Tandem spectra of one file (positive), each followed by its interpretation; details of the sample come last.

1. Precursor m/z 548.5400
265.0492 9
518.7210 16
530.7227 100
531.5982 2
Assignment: Composition C36H70NO2+; not identified further. A better scan would help confirm this. Some main peaks are unassigned, so the spectrum may be mixed. tR 59.6 min.

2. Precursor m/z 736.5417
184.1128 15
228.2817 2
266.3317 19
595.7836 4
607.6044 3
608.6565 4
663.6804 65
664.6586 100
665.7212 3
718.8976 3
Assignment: Ion formula probably C51H71NNaO+. A better scan would help confirm this. Some main peaks are unassigned, so the spectrum may be mixed. tR 59.7 min.

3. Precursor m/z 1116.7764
97.0284 2
252.2683 12 C17H34N+
264.2684 100 C18H34N+
282.2790 13 C18H36NO+
292.2994 2
600.6079 2
612.6071 6
614.6234 7 C42H80NO+
630.6177 8 C42H80NO2+
Assignment: Tentatively iGb3Cer d18:1/24:1, CCCCCCCCC=CCCCCCCCCCCCCCC(=O)NC(COC1OC(CO)C(OC2OC(CO)C(O)C(OC3OC(CO)C(O)C(O)C3O)C2O)C(O)C1O)C(O)C=CCCCCCCCCCCCCC or a related isomer (C60H111NO18, [M+H-H2O]+). tR 59.8 min.

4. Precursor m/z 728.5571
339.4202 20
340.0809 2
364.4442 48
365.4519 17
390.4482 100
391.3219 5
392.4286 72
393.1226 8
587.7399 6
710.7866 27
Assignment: Ion formula probably C41H79NO7P+. Some main peaks are unassigned, so the spectrum may be mixed. tR 59.9 min.

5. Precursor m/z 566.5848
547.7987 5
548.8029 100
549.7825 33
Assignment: Composition C37H76NO2+; not identified further. A better scan would help confirm this. tR 59.9 min.

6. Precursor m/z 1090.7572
97.0286 2
145.0496 2
252.2688 13 C17H34N+
264.2688 100 C18H34N+
265.2722 2
282.2794 14 C18H36NO+
340.3578 3
574.5933 3
586.5925 6
588.6085 7
604.6029 10 C40H78NO2+
Assignment: Tentatively CCCCCCCCCCCCCC=CC(O)C(COC1OC(COC2OC(CO)C(OC3OC(CO)C(O)C(O)C3O)C(O)C2O)C(O)C(O)C1O)NC(=O)CCCCCCCCCCCCCCCCCCCCC or a related isomer (C58H109NO18, [M+H-H2O]+). tR 59.9 min.
Possible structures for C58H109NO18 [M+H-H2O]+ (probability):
CCCCCCCCCCCCCC=CC(O)C(COC1OC(CO)C(OC2OC(CO)C(OC3OC(CO)C(O)C(O)C3O)C(O)C2O)C(O)C1O)NC(=O)CCCCCCCCCCCCCCCCCCCCC (0.05)
CCCCCCCCCCCCCC=CC(O)C(COC1OC(COC2OC(CO)C(OC3OC(CO)C(O)C(O)C3O)C(O)C2O)C(O)C(O)C1O)NC(=O)CCCCCCCCCCCCCCCCCCCCC (0.05)
other (0.90)

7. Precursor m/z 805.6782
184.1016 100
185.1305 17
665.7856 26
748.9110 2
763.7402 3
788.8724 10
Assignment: Ion formula probably C45H94N2O7P+. A better scan would help confirm this. tR 60.0 min.

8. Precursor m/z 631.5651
93.0699 12 C7H9+
95.0855 57 C7H11+
97.1012 33 C7H13+
109.1011 43 C8H13+
111.1168 15 C8H15+
121.1011 27 C9H13+
123.1167 18 C9H15+
135.1167 26 C10H15+
149.1324 16 C11H17+
264.2684 100
265.2712 51
282.2791 25
293.2835 14 C20H37O+
631.5643 72 precursor
Assignment: Ion formula probably C41H75O4+. A better scan would help confirm this. tR 60.0 min.

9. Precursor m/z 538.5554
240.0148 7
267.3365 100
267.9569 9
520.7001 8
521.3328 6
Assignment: Ion formula probably C35H72NO2+. A better scan would help confirm this. Some main peaks are unassigned, so the spectrum may be mixed. tR 60.0 min.

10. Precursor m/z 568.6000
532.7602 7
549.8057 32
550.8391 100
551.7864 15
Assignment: Composition C37H78NO2+; not identified further. A better scan would help confirm this. tR 60.1 min.

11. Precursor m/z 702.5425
339.3792 26
364.3680 100
365.2346 4
390.3727 6 C26H48NO+
392.4215 4
684.7643 14
Assignment: Composition C39H77NO7P+; not identified further. A better scan would help confirm this. tR 60.1 min.

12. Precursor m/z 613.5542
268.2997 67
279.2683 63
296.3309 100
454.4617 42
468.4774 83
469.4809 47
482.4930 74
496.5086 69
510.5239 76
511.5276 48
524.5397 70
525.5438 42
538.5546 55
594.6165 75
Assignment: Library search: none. No confident formula. tR 60.1 min.

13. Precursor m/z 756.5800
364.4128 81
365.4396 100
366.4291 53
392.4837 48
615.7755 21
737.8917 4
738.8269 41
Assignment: Ion formula probably C43H81NO7P+. What was isolated is the M+2 isotope of that ion. tR 60.2 min.

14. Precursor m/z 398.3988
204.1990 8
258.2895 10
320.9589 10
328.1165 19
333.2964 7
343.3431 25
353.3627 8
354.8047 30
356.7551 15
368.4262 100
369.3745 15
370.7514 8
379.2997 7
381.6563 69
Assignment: Composition C25H52NO2+; not identified further. A better scan would help confirm this. Some main peaks are unassigned, so the spectrum may be mixed. tR 60.2 min.

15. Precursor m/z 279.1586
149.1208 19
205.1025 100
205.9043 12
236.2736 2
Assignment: Ion formula probably C16H23O4+. tR 60.2 min.

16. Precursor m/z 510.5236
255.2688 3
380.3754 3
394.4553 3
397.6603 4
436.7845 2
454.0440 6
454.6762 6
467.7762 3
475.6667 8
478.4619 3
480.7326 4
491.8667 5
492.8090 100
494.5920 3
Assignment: Composition C33H68NO2+; not identified further. A better scan would help confirm this. Some main peaks are unassigned, so the spectrum may be mixed. tR 60.3 min.

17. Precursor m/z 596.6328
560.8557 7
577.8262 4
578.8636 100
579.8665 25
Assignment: Ion formula probably C39H82NO2+. tR 60.3 min.

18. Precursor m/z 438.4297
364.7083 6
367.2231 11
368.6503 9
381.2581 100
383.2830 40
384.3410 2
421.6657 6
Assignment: Composition C28H56NO2+; not identified further. A better scan would help confirm this. tR 60.3 min.

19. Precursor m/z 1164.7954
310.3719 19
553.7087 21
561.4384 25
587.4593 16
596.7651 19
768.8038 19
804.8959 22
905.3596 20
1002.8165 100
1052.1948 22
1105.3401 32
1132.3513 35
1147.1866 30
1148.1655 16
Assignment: Ion formula probably C58H106N11O13+. tR 60.3 min.

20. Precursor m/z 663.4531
439.2030 13 C26H32O4P+
495.2653 100 C30H40O4P+
551.3284 75 C34H48O4P+
607.3906 21 C38H56O4P+ (loss of C4H8)
Assignment: [M+H]+ of C42H63O4P, probably Tris(2,4-di-tert-butylphenyl)phosphate, CC(C)(C)c1ccc(OP(=O)(Oc2ccc(C(C)(C)C)cc2C(C)(C)C)Oc2ccc(C(C)(C)C)cc2C(C)(C)C)c(C(C)(C)C)c1. Class: Organic phosphoric acids and derivatives. tR 60.3 min.
Possible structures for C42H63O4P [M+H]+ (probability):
Tris(2,4-di-tert-butylphenyl)phosphate, CC(C)(C)c1ccc(OP(=O)(Oc2ccc(C(C)(C)C)cc2C(C)(C)C)Oc2ccc(C(C)(C)C)cc2C(C)(C)C)c(C(C)(C)C)c1 (0.80)
tris(3,5-ditert-butylphenyl) phosphate, CC(C)(C)c1cc(OP(=O)(Oc2cc(C(C)(C)C)cc(C(C)(C)C)c2)Oc2cc(C(C)(C)C)cc(C(C)(C)C)c2)cc(C(C)(C)C)c1 (0.04)
other (0.16)

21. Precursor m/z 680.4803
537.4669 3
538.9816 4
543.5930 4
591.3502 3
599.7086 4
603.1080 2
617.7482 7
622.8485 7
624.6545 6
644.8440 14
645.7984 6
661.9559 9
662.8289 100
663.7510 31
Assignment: Composition C42H67NO4P+; not identified further. This ion alone may not settle the call. Some main peaks are unassigned, so the spectrum may be mixed. tR 60.3 min.

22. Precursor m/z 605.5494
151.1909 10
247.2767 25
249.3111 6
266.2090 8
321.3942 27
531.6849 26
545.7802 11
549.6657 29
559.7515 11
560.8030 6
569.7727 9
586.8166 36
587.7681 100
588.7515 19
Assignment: Composition C39H73O4+; not identified further. A better scan would help confirm this. tR 60.4 min.

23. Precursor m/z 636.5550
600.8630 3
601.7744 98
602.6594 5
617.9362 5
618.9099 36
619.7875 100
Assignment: Composition C39H74NO5+; not identified further. A better scan would help confirm this. Some main peaks are unassigned, so the spectrum may be mixed. tR 60.4 min.

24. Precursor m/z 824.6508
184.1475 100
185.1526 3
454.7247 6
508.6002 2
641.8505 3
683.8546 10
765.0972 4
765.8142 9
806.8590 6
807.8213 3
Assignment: Ion formula probably C48H91NO7P+. A better scan would help confirm this. tR 60.4 min.

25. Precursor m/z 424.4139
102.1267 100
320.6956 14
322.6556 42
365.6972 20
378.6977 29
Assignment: Ion formula probably C27H54NO2+. tR 60.5 min.

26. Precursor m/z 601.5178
95.0856 37 C7H11+
97.1013 13 C7H13+
109.1012 26 C8H13+
121.1012 15 C9H13+
123.1168 13 C9H15+
135.1167 13 C10H15+
236.2371 16
263.2374 11 C18H31O+
264.2685 19
265.2552 9
384.3186 13
527.4827 9 C36H63O2+ (loss of C3H6O2)
545.4927 11 C36H65O3+ (loss of C3H4O)
601.5178 100 precursor
Assignment: Ion C39H69O4+, likely [M+H-H2O]+ of C39H70O5; structure open. tR 60.5 min.

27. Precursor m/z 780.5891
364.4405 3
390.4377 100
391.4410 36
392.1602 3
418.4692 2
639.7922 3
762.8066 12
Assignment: Ion formula probably C45H83NO7P+. Some main peaks are unassigned, so the spectrum may be mixed. tR 60.6 min.

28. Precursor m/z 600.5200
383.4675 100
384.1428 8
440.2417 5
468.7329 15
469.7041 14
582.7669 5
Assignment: Composition C35H70NO6+; not identified further. A better scan would help confirm this. tR 60.6 min.

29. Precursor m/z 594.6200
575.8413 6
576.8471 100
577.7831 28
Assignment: Likely inorganic or metal-containing ion. A better scan would help confirm this. tR 60.6 min.

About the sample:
Organism or sample type: Homo sapiens
Instrument: LTQ Orbitrap Velos
Method: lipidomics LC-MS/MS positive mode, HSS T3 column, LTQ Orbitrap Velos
Time: 48 h
Treatment: mock infection
Material: primary human airway epithelial cells
Project: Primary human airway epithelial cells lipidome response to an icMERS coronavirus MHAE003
